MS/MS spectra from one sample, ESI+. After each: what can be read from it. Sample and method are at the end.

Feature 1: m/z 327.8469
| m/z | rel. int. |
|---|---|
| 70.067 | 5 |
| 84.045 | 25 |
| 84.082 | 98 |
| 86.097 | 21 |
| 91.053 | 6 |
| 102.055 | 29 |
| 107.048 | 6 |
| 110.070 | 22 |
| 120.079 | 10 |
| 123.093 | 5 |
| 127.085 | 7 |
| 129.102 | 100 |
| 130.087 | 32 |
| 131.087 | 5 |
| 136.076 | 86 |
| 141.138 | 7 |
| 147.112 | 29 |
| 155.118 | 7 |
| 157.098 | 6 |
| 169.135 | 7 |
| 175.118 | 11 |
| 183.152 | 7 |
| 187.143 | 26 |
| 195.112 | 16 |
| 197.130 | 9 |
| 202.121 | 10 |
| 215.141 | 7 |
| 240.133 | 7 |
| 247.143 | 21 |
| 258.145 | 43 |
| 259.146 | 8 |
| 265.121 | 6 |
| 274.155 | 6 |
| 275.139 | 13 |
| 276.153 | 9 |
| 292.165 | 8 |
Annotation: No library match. No confident formula. Fragments with one fitting formula: 102.055 C4H8NO2+, 86.097 C5H12N+. RT = 135 s

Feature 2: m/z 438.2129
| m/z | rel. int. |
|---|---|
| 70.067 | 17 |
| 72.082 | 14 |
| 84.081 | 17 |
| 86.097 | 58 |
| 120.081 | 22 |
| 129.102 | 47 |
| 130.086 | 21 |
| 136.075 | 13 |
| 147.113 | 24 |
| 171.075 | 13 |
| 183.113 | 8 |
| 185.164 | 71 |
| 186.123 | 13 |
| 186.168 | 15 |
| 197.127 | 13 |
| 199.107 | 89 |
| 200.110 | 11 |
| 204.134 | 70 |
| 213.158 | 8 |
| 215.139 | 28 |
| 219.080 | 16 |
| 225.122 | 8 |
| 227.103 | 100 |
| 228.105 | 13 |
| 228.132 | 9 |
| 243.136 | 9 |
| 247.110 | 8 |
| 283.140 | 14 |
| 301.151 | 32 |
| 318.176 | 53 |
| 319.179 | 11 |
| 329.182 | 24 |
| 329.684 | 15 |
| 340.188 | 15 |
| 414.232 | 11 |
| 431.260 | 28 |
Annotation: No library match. No confident formula. Fragments with one fitting formula: 147.113 C6H15N2O2+, 130.086 C6H12NO2+. RT = 177 s

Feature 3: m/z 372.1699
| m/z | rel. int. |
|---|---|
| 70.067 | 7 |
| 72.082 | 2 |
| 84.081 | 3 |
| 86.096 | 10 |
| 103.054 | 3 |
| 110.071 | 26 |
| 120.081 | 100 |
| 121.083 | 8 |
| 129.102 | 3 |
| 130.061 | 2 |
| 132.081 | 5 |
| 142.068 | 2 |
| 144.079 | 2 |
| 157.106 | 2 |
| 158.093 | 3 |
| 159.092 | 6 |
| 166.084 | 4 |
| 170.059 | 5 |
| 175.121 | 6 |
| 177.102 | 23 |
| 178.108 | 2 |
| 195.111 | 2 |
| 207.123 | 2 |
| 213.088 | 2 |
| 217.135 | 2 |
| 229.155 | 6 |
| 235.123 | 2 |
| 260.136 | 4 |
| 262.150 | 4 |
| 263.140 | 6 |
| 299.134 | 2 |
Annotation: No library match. No confident formula. Fragments with one fitting formula: 159.092 C10H11N2+, 86.096 C5H12N+. RT = 209 s

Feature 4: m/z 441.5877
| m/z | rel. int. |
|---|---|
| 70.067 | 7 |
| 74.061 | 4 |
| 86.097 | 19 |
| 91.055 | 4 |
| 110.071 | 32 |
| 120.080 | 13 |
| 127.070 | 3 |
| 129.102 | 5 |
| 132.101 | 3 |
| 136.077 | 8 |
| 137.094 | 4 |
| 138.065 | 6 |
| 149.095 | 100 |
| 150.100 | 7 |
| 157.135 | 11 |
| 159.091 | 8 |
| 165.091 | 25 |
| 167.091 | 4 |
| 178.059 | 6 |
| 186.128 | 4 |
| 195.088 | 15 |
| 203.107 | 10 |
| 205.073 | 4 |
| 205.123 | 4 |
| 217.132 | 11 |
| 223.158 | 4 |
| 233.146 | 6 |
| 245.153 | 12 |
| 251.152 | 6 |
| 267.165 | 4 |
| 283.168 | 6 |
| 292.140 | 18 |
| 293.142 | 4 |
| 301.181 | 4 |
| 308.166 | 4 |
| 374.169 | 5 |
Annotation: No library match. No confident formula. Fragments with one fitting formula: 165.091 C10H13O2+, 149.095 C10H13O+, 110.071 C5H8N3+. RT = 249 s

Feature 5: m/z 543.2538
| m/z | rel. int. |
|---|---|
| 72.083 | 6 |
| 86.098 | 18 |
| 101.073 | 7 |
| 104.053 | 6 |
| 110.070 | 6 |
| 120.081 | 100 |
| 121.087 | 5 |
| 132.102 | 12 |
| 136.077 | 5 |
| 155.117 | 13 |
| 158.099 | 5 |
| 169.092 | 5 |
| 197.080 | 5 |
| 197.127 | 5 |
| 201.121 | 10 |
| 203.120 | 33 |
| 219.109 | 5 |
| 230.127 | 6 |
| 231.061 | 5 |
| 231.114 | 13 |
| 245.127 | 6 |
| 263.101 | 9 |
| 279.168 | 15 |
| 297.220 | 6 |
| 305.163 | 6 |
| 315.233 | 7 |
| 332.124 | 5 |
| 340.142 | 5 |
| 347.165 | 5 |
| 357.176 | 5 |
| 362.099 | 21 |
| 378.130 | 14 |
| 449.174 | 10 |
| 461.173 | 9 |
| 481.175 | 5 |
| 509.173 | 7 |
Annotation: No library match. No confident formula. Fragments with one fitting formula: 132.102 C6H14NO2+. RT = 258 s

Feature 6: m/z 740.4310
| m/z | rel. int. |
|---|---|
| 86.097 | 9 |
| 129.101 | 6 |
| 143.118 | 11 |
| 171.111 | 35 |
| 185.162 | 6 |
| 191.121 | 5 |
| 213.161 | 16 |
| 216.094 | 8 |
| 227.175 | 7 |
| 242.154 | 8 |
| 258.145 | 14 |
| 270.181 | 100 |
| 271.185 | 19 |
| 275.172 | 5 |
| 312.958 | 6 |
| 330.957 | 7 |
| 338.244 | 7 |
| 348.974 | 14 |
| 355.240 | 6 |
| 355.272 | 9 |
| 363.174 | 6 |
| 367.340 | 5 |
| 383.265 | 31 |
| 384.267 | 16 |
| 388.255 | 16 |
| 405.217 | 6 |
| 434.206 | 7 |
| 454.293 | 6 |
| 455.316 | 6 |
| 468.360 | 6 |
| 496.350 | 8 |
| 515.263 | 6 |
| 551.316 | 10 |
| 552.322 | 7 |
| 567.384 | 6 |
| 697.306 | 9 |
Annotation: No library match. No confident formula. Fragments with one fitting formula: 143.118 C7H15N2O+. RT = 321 s

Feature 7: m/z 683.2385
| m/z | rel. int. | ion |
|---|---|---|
| 299.139 | 100 |  |
| 300.142 | 23 |  |
| 397.109 | 20 |  |
| 398.105 | 4 | C21H20NO5S+ |
| 399.115 | 2 |  |
| 622.028 | 13 |  |
| 623.023 | 2 |  |
Annotation: Best ion formula, uncertain: C33H39N4O10S+. RT = 344 s.
Ranked candidates for C33H38N4O10S [M+H]+: C=CC1=C(C)C(=Cc2[nH]c(Cc3[nH]c(C=C4NC(=O)C(C)=C4CCOS(=O)(=O)O)c(C)c3CCC(=O)O)c(CCC(=O)O)c2C)NC1=O (in silico), p=0.07; C=CC1=C(C)C(=O)NC1=Cc1[nH]c(Cc2[nH]c(C=C3NC(=O)C(CCOS(=O)(=O)O)=C3C)c(C)c2CCC(=O)O)c(CCC(=O)O)c1C (in silico), p=0.04; something else, p=0.89

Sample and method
Species: Mus musculus
Mass spectrometer: impact
Method: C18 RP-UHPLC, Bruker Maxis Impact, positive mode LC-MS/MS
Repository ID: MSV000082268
